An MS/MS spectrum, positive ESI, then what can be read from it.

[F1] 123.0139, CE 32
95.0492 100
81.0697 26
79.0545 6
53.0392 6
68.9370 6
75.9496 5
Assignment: Unknown. Elutes at 0.5 min.

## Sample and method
Sample origin: Homo sapiens
Mass spectrometer: Thermo Q Exactive HF-X Orbitrap
Sample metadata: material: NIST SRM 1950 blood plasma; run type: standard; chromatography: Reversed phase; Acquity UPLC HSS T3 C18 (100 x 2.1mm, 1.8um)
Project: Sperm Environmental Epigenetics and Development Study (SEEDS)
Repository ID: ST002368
